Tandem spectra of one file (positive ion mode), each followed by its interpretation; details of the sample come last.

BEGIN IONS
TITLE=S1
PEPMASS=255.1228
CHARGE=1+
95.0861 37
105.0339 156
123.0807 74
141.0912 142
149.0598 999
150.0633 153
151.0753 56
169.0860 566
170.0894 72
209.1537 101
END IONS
[M+H]+ of C13H18O5; best candidate, uncertain: 2-[2-(2-hydroxyethoxy)ethoxy]ethyl benzoate, O=C(OCCOCCOCCO)c1ccccc1. Class: Benzene and substituted derivatives. Estimated probability 0.60. Elutes at 3.3 min.
Structure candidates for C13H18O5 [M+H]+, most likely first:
0.60 2-[2-(2-hydroxyethoxy)ethoxy]ethyl benzoate, O=C(OCCOCCOCCO)c1ccccc1
0.40 none of these
Assigned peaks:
169.0860 = C9H13O3+ (C4H6O2 lost)
151.0753 = C9H11O2+
149.0598 = C9H9O2+
141.0912 = C8H13O2+
123.0807 = C8H11O+
105.0339 = C7H5O+

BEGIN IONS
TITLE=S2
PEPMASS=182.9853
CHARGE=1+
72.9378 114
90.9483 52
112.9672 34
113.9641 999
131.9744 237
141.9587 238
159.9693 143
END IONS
Likely inorganic or metal-containing ion. Estimated probability 0.80. Elutes at 3.3 min.

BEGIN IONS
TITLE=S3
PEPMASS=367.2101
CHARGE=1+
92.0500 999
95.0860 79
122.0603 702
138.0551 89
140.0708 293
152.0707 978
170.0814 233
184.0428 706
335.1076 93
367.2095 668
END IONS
Best ion formula, uncertain: C18H32NaO6+. This scan alone may not settle the call. Much of the strong signal is not assigned to this ion. Elutes at 3.3 min.

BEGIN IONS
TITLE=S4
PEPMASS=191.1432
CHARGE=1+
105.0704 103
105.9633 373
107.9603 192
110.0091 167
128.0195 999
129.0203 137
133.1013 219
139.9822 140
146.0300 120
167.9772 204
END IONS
Composition C13H19O+; not identified further. This scan alone may not settle the call. Much of the strong signal is not assigned to this ion. Elutes at 3.3 min.

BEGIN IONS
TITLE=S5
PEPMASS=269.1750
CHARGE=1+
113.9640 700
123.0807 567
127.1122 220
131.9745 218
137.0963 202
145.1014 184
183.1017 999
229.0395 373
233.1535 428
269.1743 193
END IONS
Likely formula C15H24O4 ([M+H]+, ion C15H25O4+). Estimated probability 0.75. Elutes at 3.4 min.
Assigned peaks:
269.1743 = C15H25O4+ (precursor)
233.1535 = C15H21O2+ (2 H2O lost)
183.1017 = C10H15O3+ (C5H10O lost)
145.1014 = C11H13+
137.0963 = C9H13O+
127.1122 = C8H15O+
123.0807 = C8H11O+

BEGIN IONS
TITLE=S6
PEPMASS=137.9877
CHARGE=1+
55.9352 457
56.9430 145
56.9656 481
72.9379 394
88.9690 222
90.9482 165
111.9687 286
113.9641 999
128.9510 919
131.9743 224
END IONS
Likely inorganic or metal-containing ion. Estimated probability 0.80. Elutes at 3.4 min.

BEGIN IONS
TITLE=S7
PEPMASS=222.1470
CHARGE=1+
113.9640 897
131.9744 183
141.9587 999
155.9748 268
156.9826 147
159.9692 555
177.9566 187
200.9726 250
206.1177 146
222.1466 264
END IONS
Likely inorganic or metal-containing ion. Estimated probability 0.80. Elutes at 3.4 min.

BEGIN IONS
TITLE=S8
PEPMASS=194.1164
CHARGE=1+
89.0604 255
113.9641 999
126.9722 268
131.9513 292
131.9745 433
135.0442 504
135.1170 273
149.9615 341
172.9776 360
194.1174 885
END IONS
Likely inorganic or metal-containing ion. This scan alone may not settle the call. Estimated probability 0.70. Elutes at 3.4 min.

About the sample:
Sample origin: Homo sapiens
Mass spectrometer: Q Exactive
Study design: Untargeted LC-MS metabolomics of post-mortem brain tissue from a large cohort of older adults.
Material: brain tissue
Study: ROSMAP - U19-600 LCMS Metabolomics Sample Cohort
